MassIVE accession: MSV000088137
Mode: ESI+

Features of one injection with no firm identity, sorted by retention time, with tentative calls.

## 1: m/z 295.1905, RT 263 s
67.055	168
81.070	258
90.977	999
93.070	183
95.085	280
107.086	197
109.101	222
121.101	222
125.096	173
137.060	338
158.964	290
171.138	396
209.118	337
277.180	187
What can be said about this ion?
Ion formula probably C17H27O4+.
Peak formulas, by exact mass: 67.055 C5H7+ | 81.070 C6H9+ | 93.070 C7H9+ | 95.085 C7H11+ | 107.086 C8H11+ (C9H16O4 lost) | 109.101 C8H13+ (C9H14O4 lost) | 121.101 C9H13+ (C8H14O4 lost) | 125.096 C8H13O+ (C9H14O3 lost) | 137.060 C8H9O2+ (C9H18O2 lost) | 171.138 C10H19O2+ (C7H8O2 lost) | 209.118 C12H17O3+ (C5H10O lost) | 277.180 C17H25O3+ (H2O lost)

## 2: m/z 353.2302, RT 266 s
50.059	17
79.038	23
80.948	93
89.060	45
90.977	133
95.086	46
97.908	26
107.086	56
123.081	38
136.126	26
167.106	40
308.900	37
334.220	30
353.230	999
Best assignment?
Ion formula probably C18H34NaO5+. A better scan would help confirm this.

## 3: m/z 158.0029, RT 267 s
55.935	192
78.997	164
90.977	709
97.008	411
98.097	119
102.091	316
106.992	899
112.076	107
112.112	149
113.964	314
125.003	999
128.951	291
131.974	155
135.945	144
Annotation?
No annotation.

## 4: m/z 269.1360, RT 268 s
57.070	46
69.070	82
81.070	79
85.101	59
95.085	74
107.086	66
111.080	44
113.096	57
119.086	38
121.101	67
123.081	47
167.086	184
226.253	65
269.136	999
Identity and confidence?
The ion is C12H22NaO5+. Another ion of the same compound would help confirm this.
Peak formulas, by exact mass: 57.070 C4H9+ | 69.070 C5H9+ | 81.070 C6H9+ (C6H13NaO5 lost) | 85.101 C6H13+ (C6H9NaO5 lost) | 95.085 C7H11+ (C5H11NaO5 lost) | 107.086 C8H11+ (C4H11NaO5 lost) | 111.080 C7H11O+ (C5H11NaO4 lost) | 113.096 C7H13O+ (C5H9NaO4 lost) | 119.086 C9H11+ (C3H11NaO5 lost) | 121.101 C9H13+ (C3H9NaO5 lost) | 123.081 C8H11O+ (C4H11NaO4 lost) | 269.136 C12H22NaO5+ (precursor)

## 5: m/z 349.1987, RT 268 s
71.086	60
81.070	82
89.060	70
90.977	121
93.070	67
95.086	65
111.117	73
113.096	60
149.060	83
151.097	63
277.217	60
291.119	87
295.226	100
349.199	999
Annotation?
C18H30NaO5+; most likely C18H30O5 as [M+Na]+. No structure assigned. A better scan would help confirm this.
Peak formulas, by exact mass: 71.086 C5H11+ | 81.070 C6H9+ | 93.070 C7H9+ | 95.086 C7H11+ | 111.117 C8H15+ | 113.096 C7H13O+ | 149.060 C9H9O2+ | 151.097 C6H15O4+ (C12H15NaO lost) | 291.119 C14H20NaO5+ (C4H10 lost) | 349.199 C18H30NaO5+ (precursor)

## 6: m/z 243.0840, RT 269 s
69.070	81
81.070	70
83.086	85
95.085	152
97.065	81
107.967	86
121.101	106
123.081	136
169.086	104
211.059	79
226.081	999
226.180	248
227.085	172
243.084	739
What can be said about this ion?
Small ions: 97.065 C6H9O+, 83.086 C6H11+, 81.070 C6H9+, 69.070 C5H9+. Tentative formulas, best first: C15H15OS+ (score 0.45, explains 71%); C9H16NaO6+ (score 0.08, explains 71%).

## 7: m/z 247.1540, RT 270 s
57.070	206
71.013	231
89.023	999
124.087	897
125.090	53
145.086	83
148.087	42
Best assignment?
Tentatively dibutyl (s)-malate, CCCCOC(=O)CC(O)C(=O)OCCCC (C12H22O5, [M+H]+).
Chance of each structure for C12H22O5 [M+H]+: dibutyl (s)-malate, CCCCOC(=O)CC(O)C(=O)OCCCC, p=0.67 | none of these, p=0.33
Peak formulas, by exact mass: 57.070 C4H9+ (C8H14O5 lost) | 71.013 C3H3O2+ (C9H20O3 lost) | 89.023 C3H5O3+ (C9H18O2 lost) | 145.086 C7H13O3+ (C5H10O2 lost)

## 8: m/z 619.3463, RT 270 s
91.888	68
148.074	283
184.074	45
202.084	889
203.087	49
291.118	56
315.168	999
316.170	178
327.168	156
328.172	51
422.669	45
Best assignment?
Likely Stercobilinogen, CCC1C(=O)NC(Cc2[nH]c(Cc3[nH]c(CC4NC(=O)C(C)C4CC)c(C)c3CCC(=O)O)c(CCC(=O)O)c2C)C1C (C33H48N4O6, [M+Na]+).
Chance of each structure for C33H48N4O6 [M+Na]+: Stercobilinogen, CCC1C(=O)NC(Cc2[nH]c(Cc3[nH]c(CC4NC(=O)C(C)C4CC)c(C)c3CCC(=O)O)c(CCC(=O)O)c2C)C1C, p=0.77 | none of these, p=0.23
Peak formulas, by exact mass: 148.074 C7H11NNaO+ | 184.074 C10H11NNaO+ | 202.084 C10H13NNaO2+ | 291.118 C23H15+ | 315.168 C16H24N2NaO3+ | 327.168 C17H24N2NaO3+

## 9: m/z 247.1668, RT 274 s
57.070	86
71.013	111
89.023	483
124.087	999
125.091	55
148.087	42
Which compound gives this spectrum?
The ion is C14H24NaO2+. Another ion of the same compound would help confirm this.

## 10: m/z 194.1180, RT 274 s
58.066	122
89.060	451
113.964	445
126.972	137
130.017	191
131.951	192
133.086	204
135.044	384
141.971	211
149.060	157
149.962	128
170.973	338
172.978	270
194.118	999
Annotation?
Ion formula probably C11H16NO2+. A better scan would help confirm this.

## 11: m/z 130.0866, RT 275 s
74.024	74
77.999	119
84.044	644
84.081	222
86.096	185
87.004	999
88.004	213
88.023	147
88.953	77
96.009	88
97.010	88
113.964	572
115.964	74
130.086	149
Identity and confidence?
C6H12NO2+; most likely C6H11NO2 as [M+H]+. No structure assigned. Much of the strong signal is not assigned to this ion.

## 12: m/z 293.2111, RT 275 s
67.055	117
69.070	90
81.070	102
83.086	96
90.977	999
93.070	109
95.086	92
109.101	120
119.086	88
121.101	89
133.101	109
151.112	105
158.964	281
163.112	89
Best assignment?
The ion is C18H29O3+. Much of the strong signal is not assigned to this ion.

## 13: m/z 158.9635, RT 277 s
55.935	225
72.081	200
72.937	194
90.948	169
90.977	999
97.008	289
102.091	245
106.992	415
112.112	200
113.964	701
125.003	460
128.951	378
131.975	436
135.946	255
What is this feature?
Unassigned.

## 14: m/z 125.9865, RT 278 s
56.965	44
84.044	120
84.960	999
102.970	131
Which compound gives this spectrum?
Probably not a sample metabolite as such: calcium adduct ion, CaC3H4NO2+.

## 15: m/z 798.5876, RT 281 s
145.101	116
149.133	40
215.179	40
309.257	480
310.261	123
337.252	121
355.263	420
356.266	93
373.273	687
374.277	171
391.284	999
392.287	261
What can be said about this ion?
[2M+NH4]+ of C24H38O4; probably 12-Ketolithocholic acid, CC(CCC(=O)O)C1CCC2C3CCC4CC(O)CCC4(C)C3CC(=O)C12C or a near isomer. Another ion of the same compound would help confirm this.
Peak formulas, by exact mass: 145.101 C11H13+ | 149.133 C11H17+ | 215.179 C16H23+ | 309.257 C23H33+ | 337.252 C24H33O+ | 355.263 C24H35O2+ | 373.273 C24H37O3+ | 391.284 C24H39O4+

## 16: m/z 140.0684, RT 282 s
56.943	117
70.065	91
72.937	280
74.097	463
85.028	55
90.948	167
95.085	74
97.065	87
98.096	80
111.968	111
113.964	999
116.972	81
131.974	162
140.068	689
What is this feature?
Small ions: 70.065 C4H8N+.

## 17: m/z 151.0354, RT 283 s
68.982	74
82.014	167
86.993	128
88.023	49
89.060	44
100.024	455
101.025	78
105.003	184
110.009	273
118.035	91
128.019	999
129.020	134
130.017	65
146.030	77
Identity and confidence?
Probably not a sample metabolite as such: magnesium adduct ion, MgC5H7N2O2+.

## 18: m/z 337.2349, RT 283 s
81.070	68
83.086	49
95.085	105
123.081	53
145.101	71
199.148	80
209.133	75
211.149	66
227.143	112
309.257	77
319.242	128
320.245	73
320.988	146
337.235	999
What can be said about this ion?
Ion formula probably C18H34NaO4+. A better scan would help confirm this.

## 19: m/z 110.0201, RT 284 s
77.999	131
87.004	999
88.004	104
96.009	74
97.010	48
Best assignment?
Probably not a sample metabolite as such: magnesium adduct ion, MgC2H4N3O+. A better scan would help confirm this.

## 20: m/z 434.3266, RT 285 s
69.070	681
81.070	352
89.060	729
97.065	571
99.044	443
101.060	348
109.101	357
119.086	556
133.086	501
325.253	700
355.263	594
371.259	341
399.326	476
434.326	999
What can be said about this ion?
Ion formula probably C26H44NO4+.
Peak formulas, by exact mass: 69.070 C5H9+ | 81.070 C6H9+ | 97.065 C6H9O+ | 99.044 C5H7O2+ | 101.060 C5H9O2+ | 109.101 C8H13+ | 119.086 C9H11+ | 325.253 C23H33O+ (C3H11NO3 lost) | 355.263 C24H35O2+ (C2H9NO2 lost) | 371.259 C24H35O3+ (C2H9NO lost) | 434.326 C26H44NO4+ (precursor)

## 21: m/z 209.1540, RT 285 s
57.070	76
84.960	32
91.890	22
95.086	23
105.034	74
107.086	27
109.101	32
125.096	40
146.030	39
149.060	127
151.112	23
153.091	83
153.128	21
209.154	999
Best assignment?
Neutral losses: C4H8 to 153.091. Small ions: 153.128 C10H17O+, 151.112 C10H15O+, 125.096 C8H13O+, 109.101 C8H13+, 107.086 C8H11+, 95.086 C7H11+, 57.070 C4H9+.

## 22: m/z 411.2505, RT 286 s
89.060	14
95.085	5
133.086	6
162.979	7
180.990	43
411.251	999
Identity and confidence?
C24H36NaO4+; most likely C24H36O4 as [M+Na]+. No structure assigned. Likely class: Steroids and steroid derivatives. Another ion of the same compound would help confirm this.
Peak formulas, by exact mass: 95.085 C7H11+ | 411.251 C24H36NaO4+ (precursor)

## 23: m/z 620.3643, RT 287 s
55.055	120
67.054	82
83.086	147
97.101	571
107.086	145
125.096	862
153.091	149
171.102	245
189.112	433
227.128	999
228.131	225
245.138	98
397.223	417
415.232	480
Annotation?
Ion formula probably C30H54NO12+.
Peak formulas, by exact mass: 55.055 C4H7+ | 67.054 C5H7+ | 83.086 C6H11+ | 97.101 C7H13+ | 107.086 C8H11+ | 125.096 C8H13O+ | 153.091 C9H13O2+ | 171.102 C9H15O3+ | 189.112 C9H17O4+ | 227.128 C12H19O4+ | 245.138 C12H21O5+ | 397.223 C21H33O7+ | 415.232 C21H35O8+

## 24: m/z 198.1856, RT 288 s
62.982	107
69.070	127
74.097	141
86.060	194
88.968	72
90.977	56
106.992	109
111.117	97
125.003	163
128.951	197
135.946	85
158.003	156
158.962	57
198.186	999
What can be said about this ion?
The ion is C12H24NO+. A better scan would help confirm this.

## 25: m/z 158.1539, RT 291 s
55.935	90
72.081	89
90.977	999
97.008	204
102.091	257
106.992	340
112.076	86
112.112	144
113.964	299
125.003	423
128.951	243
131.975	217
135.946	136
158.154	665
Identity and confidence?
C9H20NO+; most likely C9H19NO as [M+H]+. No structure assigned. Much of the strong signal is not assigned to this ion.

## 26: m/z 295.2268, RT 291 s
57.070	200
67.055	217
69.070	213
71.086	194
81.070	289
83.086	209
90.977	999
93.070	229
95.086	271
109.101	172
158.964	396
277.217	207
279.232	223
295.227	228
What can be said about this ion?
C18H31O3+; most likely C18H30O3 as [M+H]+. No structure assigned.
Peak formulas, by exact mass: 57.070 C4H9+ | 67.055 C5H7+ | 69.070 C5H9+ | 71.086 C5H11+ | 81.070 C6H9+ | 83.086 C6H11+ | 93.070 C7H9+ | 95.086 C7H11+ | 109.101 C8H13+ (C10H18O3 lost) | 277.217 C18H29O2+ (H2O lost) | 295.227 C18H31O3+ (precursor)

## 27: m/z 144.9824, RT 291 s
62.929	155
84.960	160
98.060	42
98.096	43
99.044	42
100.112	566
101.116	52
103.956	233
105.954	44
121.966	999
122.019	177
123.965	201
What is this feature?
Reads as inorganic or metal-containing ion. A better scan would help confirm this.

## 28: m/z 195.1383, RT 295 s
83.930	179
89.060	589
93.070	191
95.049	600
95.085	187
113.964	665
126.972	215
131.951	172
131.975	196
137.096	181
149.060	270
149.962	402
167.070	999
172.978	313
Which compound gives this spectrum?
C12H19O2+; most likely C12H18O2 as [M+H]+. No structure assigned. Much of the strong signal is not assigned to this ion.

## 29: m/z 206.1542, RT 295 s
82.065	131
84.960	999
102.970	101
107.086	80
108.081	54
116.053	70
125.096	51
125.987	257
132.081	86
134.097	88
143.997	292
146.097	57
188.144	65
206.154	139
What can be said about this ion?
Ion formula probably C13H20NO+. Much of the strong signal is not assigned to this ion.
